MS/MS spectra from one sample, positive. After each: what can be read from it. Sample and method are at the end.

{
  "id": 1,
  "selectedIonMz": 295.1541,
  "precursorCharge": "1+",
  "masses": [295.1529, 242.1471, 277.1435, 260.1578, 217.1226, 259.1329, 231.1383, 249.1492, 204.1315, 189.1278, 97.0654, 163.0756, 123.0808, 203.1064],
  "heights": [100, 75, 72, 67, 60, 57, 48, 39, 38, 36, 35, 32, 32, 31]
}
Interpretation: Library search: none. No formula scored well. Precursor loses H2O to 277.1435, 2 H2O to 259.1329, CH2O2 to 249.1492, CH2O2 + H2O to 231.1383. Small ions: 123.0808 C8H11O+, 97.0654 C6H9O+. Observed at 3.8 min.

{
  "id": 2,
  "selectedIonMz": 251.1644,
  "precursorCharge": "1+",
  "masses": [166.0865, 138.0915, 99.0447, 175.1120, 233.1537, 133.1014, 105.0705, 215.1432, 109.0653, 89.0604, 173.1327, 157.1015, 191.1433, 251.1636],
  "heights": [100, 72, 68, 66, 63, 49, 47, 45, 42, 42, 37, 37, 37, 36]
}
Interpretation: Composition C15H23O3+; not identified further. This ion alone may not settle the call. Estimated probability 0.95. Observed at 3.8 min.
Fragment ions: 99.0447 C5H7O2+; 105.0705 C8H9+; 109.0653 C7H9O+; 133.1014 C10H13+; 157.1015 C12H13+; 173.1327 C13H17+; 175.1120 C12H15O+; 191.1433 C13H19O+; 215.1432 C15H19O+; 251.1636 C15H23O3+ (precursor)

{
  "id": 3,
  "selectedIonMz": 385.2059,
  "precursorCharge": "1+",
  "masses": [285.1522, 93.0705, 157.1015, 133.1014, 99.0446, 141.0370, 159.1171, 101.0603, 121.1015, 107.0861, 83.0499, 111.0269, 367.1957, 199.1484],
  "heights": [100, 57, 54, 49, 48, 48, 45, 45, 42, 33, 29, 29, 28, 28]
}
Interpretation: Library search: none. Candidate ion formulas, none certain: C20H33O5S+, score 0.28. Precursor loses H2O to 367.1957. Small ions: 159.1171 C12H15+, 157.1015 C12H13+, 133.1014 C10H13+, 121.1015 C9H13+, 107.0861 C8H11+, 101.0603 C5H9O2+, 99.0446 C5H7O2+, 93.0705 C7H9+, 83.0499 C5H7O+. Observed at 3.8 min.

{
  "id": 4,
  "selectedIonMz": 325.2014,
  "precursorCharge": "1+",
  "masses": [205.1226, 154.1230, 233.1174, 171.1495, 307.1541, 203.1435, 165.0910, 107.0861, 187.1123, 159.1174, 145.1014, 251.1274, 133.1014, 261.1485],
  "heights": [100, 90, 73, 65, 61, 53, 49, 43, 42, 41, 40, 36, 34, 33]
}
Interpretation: Likely formula C18H28O5 ([M+H]+, ion C18H29O5+). Estimated probability 0.82. Observed at 3.8 min.
Fragment ions: 107.0861 C8H11+; 133.1014 C10H13+; 145.1014 C11H13+; 159.1174 C12H15+; 165.0910 C10H13O2+; 203.1435 C14H19O+; 205.1226 C13H17O2+

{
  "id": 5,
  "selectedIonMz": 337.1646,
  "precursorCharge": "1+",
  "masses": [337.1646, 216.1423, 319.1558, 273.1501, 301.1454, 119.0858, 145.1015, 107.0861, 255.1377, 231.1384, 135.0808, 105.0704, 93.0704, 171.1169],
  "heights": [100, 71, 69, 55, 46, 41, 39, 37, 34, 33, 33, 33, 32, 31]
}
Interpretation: Likely formula C18H24O6 ([M+H]+, ion C18H25O6+). Estimated probability 0.90. Observed at 3.9 min.
Fragment ions: 93.0704 C7H9+; 105.0704 C8H9+; 107.0861 C8H11+; 119.0858 C9H11+; 135.0808 C9H11O+; 145.1015 C11H13+; 171.1169 C13H15+; 231.1384 C15H19O2+; 273.1501 C17H21O3+; 301.1454 C18H21O4+; 319.1558 C18H23O5+; 337.1646 C18H25O6+ (precursor)

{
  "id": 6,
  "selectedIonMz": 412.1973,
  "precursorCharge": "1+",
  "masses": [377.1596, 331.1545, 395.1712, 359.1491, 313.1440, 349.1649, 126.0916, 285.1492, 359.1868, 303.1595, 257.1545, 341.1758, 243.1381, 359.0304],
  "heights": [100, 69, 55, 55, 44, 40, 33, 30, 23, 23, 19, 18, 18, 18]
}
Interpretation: Composition C20H30NO8+; not identified further. This scan alone may not settle the call. Estimated probability 0.97. Observed at 3.9 min.
Fragment ions: 243.1381 C16H19O2+; 257.1545 C17H21O2+; 285.1492 C18H21O3+; 303.1595 C18H23O4+; 313.1440 C19H21O4+; 331.1545 C19H23O5+; 349.1649 C19H25O6+; 359.1491 C20H23O6+; 377.1596 C20H25O7+; 395.1712 C20H27O8+

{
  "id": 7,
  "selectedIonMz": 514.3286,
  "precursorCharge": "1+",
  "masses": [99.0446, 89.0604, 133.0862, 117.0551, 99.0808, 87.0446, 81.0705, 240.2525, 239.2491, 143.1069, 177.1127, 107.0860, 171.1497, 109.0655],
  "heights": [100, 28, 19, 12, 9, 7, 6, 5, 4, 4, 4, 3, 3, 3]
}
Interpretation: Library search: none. No formula scored well. Small ions: 117.0551 C5H9O3+, 99.0808 C6H11O+, 99.0446 C5H7O2+, 89.0604 C4H9O2+, 87.0446 C4H7O2+, 81.0705 C6H9+. Possible markers: 89.0604 (polyethylene glycol unit). Observed at 4.1 min.

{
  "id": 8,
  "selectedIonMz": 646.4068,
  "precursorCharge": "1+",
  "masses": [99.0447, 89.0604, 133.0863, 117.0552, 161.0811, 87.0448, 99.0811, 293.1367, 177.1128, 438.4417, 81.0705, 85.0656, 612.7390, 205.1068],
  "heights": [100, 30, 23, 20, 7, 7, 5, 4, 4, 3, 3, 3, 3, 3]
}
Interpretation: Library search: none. Candidate ion formulas, none certain: C35H56N3O8+, score 0.48. Small ions: 133.0863 C6H13O3+, 117.0552 C5H9O3+, 99.0811 C6H11O+, 99.0447 C5H7O2+, 89.0604 C4H9O2+, 87.0448 C4H7O2+. Possible markers: 133.0863 (polyethylene glycol unit), 89.0604 (polyethylene glycol unit). Observed at 4.2 min.

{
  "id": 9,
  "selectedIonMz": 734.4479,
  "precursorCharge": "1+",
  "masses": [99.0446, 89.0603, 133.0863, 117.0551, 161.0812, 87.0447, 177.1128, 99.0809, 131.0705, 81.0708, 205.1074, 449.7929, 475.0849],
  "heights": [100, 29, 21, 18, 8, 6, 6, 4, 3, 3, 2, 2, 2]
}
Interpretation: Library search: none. Candidate ion formulas, none certain: C40H64NO11+, score 0.64. Under C40H64NO11+: assigned ions: 161.0812 C7H13O4+, 117.0551 C5H9O3+, 99.0446 C5H7O2+, 87.0447 C4H7O2+. Observed at 4.2 min.

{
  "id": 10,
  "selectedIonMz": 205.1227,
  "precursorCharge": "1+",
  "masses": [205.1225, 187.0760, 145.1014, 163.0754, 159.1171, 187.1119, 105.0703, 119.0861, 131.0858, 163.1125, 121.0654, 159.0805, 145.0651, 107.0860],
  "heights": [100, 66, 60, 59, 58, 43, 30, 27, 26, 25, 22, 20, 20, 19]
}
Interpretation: Composition C13H17O2+; not identified further. Estimated probability 1.00. Observed at 4.2 min.
Fragment ions: 105.0703 C8H9+; 107.0860 C8H11+; 119.0861 C9H11+; 121.0654 C8H9O+; 131.0858 C10H11+; 145.0651 C10H9O+; 145.1014 C11H13+; 159.0805 C11H11O+; 159.1171 C12H15+; 163.0754 C10H11O2+; 163.1125 C11H15O+; 187.1119 C13H15O+; 205.1225 C13H17O2+ (precursor)

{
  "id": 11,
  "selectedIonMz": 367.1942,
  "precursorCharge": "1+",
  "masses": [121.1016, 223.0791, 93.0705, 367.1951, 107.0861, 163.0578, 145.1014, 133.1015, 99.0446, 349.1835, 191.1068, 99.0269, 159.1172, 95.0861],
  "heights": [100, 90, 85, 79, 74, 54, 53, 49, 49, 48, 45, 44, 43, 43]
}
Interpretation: Ion formula probably C20H31O4S+. Estimated probability 0.82. Observed at 4.3 min.
Fragment ions: 93.0705 C7H9+; 95.0861 C7H11+; 99.0269 C5H7S+; 99.0446 C5H7O2+; 107.0861 C8H11+; 121.1016 C9H13+; 133.1015 C10H13+; 145.1014 C11H13+; 159.1172 C12H15+; 163.0578 C10H11S+; 191.1068 C12H15O2+; 223.0791 C12H15O2S+; 349.1835 C20H29O3S+; 367.1951 C20H31O4S+ (precursor)

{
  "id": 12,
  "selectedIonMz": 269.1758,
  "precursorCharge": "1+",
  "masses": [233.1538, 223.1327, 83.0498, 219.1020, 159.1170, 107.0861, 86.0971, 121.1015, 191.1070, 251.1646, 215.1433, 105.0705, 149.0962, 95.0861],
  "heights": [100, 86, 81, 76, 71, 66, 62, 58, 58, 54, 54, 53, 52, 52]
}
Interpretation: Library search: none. No formula scored well. Small ions: 121.1015 C9H13+, 107.0861 C8H11+, 105.0705 C8H9+, 95.0861 C7H11+, 86.0971 C5H12N+, 83.0498 C5H7O+. Possible markers: 86.0971 (leucine or isoleucine immonium). Observed at 4.3 min.

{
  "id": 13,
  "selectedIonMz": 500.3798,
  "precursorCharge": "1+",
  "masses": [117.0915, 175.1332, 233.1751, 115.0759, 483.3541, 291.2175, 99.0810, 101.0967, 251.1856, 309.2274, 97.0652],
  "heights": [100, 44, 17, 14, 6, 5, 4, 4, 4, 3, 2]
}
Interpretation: [M+NH4]+ of C24H50O9; best candidate, uncertain: PPG (8), CC(O)COC(C)COC(C)COC(C)COC(C)COC(C)COC(C)COC(C)CO. Likely class: Organooxygen compounds. Estimated probability 0.66. Observed at 4.5 min.
Chance of each structure for C24H50O9 [M+NH4]+: PPG (8), CC(O)COC(C)COC(C)COC(C)COC(C)COC(C)COC(C)COC(C)CO 0.66; OCCCOCCCOCCCOCCCOCCCOCCCOCCCOCCCO 0.05; CC(O)COC(C)COC(C)COC(C)COCC(C)OCC(C)OCC(C)OCC(C)O 0.04; other 0.25
Fragment ions: 99.0810 C6H11O+; 115.0759 C6H11O2+; 117.0915 C6H13O2+; 175.1332 C9H19O3+; 233.1751 C12H25O4+; 483.3541 C24H51O9+

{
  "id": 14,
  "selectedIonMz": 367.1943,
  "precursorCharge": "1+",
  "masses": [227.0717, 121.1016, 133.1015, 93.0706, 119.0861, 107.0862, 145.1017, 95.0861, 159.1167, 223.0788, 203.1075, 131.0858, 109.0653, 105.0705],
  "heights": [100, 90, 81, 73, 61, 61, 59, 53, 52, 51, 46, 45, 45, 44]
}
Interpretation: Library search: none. No formula scored well. Small ions: 145.1017 C11H13+, 133.1015 C10H13+, 131.0858 C10H11+, 121.1016 C9H13+, 119.0861 C9H11+, 109.0653 C7H9O+, 107.0862 C8H11+, 105.0705 C8H9+, 95.0861 C7H11+, 93.0706 C7H9+. Observed at 4.6 min.

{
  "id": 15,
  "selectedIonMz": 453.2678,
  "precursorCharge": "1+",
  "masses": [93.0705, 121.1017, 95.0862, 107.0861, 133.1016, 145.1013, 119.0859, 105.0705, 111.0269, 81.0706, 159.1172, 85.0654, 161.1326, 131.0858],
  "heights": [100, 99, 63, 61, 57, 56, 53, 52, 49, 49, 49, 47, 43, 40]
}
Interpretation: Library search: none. Candidate ion formulas, none certain: C25H41O5S+, score 0.57. Under C25H41O5S+: peaks explained: 161.1326 C12H17+, 159.1172 C12H15+, 145.1013 C11H13+, 133.1016 C10H13+, 131.0858 C10H11+, 121.1017 C9H13+, 119.0859 C9H11+, 111.0269 C6H7S+, 107.0861 C8H11+, 105.0705 C8H9+, 95.0862 C7H11+, 93.0705 C7H9+, 85.0654 C5H9O+, 81.0706 C6H9+. Observed at 4.6 min.

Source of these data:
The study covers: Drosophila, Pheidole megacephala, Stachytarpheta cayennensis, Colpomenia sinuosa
Instrument: Q Exactive
Extract: methanol (100%)
Method: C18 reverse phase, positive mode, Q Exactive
Latitude and longitude as deposited: 21.64 N, 158.07 W
Material: seawater dissolved organic matter
Project: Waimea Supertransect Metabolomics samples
